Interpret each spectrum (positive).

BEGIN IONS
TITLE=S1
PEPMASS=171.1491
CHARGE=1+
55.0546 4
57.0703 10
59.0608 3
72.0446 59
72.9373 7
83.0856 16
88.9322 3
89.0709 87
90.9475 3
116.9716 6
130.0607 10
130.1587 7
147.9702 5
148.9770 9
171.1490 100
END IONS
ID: [M+H]+ of C9H18N2O; best candidate, uncertain: 3-Cyclohexyl-1,1-dimethylurea, CN(C)C(=O)NC1CCCCC1. Estimated probability 0.58. Observed at 559 s.
Annotated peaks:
  171.1490 = C9H19N2O+ precursor
  89.0709 = C3H9N2O+
  83.0856 = C6H11+
  72.0446 = C3H6NO+
  57.0703 = C4H9+
  55.0546 = C4H7+
Candidates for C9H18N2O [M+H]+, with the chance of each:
  3-Cyclohexyl-1,1-dimethylurea, CN(C)C(=O)NC1CCCCC1 (0.58)
  something else (0.42)

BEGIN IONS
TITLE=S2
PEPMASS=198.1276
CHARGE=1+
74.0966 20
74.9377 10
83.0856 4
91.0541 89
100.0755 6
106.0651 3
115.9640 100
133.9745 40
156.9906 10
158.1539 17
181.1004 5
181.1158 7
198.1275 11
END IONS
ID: The ion is C14H16N+. Much of the strong signal is not assigned to this ion. Observed at 563 s.

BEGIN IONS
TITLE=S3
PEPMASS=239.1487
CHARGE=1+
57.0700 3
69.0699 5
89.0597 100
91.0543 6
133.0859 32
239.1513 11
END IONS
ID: [M+H]+ of C10H22O6; best candidate, uncertain: pentaethylene glycol, OCCOCCOCCOCCOCCO. Estimated probability 0.68. Observed at 563 s.
Annotated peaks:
  239.1513 = C10H23O6+ precursor
  133.0859 = C6H13O3+
  91.0543 = C7H7+
  89.0597 = C4H9O2+
  69.0699 = C5H9+
Candidates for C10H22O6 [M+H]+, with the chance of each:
  pentaethylene glycol, OCCOCCOCCOCCOCCO (0.68)
  4-[2-[2-(2-hydroxyethoxy)ethoxy]ethoxy]butane-1,3-diol, OCCOCCOCCOCC(O)CCO (0.03)
  something else (0.29)

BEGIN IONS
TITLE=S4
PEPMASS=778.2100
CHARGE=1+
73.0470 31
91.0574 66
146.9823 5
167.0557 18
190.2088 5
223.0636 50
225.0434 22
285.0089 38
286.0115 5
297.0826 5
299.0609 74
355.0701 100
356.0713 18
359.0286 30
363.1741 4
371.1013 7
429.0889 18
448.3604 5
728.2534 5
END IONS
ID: Likely siloxane background ion. Estimated probability 0.95. Observed at 564 s.

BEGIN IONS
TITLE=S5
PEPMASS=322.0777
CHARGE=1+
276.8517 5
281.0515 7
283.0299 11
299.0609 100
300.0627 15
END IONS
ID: Likely siloxane background ion. Estimated probability 0.95. Observed at 556 s.

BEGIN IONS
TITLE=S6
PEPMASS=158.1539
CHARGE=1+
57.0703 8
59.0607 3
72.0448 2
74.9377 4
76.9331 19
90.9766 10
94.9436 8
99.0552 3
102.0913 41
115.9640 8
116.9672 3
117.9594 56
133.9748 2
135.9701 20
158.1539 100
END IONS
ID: Tentative composition C9H20NO+. Observed at 557 s.

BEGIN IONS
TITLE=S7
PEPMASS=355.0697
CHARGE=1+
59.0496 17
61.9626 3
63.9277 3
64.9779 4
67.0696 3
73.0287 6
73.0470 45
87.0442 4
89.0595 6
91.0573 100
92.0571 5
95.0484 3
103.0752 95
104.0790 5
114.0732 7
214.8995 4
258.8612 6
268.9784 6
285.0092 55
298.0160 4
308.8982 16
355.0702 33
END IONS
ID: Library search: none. No confident formula. Low-mass fragments fit 89.0595 C4H9O2+, 73.0287 C3H5O2+, 59.0496 C3H7O+. Observed at 558 s.

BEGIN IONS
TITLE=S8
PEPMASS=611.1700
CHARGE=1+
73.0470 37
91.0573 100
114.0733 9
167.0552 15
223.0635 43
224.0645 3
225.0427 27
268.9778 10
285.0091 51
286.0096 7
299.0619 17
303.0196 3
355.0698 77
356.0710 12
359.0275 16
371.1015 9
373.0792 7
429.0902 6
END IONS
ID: Likely siloxane background ion. Estimated probability 0.95. Observed at 555 s.

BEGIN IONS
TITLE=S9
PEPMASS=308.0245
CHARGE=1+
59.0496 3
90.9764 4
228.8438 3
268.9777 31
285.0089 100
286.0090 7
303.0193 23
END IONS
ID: Likely siloxane background ion. Estimated probability 0.95. Observed at 556 s.

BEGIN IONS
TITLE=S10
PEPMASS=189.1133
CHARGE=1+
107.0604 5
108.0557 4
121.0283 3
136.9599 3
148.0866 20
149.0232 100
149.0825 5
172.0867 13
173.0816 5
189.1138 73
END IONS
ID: Likely formula C10H12N4 ([M+H]+, ion C10H13N4+). Observed at 562 s.

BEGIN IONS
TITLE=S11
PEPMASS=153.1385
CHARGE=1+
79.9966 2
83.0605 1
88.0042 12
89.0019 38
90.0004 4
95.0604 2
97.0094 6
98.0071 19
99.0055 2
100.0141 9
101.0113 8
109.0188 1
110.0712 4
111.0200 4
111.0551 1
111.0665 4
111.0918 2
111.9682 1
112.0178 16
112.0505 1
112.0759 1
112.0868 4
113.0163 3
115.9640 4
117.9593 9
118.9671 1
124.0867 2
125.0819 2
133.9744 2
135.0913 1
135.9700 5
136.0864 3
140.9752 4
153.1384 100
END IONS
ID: The ion is C9H17N2+. This ion alone may not settle the call. Observed at 562 s.

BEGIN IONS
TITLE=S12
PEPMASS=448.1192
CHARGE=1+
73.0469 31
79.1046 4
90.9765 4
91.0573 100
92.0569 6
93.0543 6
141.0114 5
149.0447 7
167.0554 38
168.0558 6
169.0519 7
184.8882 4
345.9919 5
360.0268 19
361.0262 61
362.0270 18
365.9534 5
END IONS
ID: Likely metal adduct ion. Estimated probability 0.54. Observed at 556 s.

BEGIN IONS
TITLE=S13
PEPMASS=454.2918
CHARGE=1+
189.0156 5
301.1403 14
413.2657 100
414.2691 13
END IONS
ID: Tentative composition C26H41NNaO4+. This ion alone may not settle the call. Estimated probability 0.51. Observed at 561 s.
Annotated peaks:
  301.1403 = C16H22NaO4+
  189.0156 = C8H6NaO4+

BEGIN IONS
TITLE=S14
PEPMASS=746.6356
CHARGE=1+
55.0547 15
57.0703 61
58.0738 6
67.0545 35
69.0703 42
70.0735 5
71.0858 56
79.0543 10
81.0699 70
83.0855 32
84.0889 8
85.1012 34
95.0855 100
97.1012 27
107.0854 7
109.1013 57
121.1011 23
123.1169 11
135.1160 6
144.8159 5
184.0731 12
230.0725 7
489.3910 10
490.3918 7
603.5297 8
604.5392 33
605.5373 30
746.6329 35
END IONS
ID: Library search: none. No confident formula. Low-mass fragments fit 123.1169 C9H15+, 121.1011 C9H13+, 109.1013 C8H13+, 107.0854 C8H11+, 97.1012 C7H13+, 95.0855 C7H11+, 85.1012 C6H13+, 83.0855 C6H11+, 81.0699 C6H9+, 79.0543 C6H7+, 71.0858 C5H11+, 69.0703 C5H9+, 67.0545 C5H7+, 57.0703 C4H9+, 55.0547 C4H7+. Observed at 558 s.

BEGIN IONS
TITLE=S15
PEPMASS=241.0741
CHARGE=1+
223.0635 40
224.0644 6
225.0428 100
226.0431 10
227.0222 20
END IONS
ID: Likely siloxane background ion. Estimated probability 0.95. Observed at 556 s.

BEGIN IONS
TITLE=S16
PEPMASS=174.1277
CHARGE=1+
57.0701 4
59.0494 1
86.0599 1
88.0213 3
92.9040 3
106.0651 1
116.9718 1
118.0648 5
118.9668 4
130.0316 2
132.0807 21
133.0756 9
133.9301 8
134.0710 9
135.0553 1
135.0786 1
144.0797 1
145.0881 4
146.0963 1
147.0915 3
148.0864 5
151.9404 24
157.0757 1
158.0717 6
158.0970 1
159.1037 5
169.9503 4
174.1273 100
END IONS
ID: The ion is C12H16N+. Observed at 561 s.

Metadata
Instrument: Q Exactive
This injection: method: C18 RP-UHPLC positive, Q Exactive; run type: blank
Title: cheese cultures - Jan 2018
Keywords: cheese, bacteria, fungi, untargeted
Accession: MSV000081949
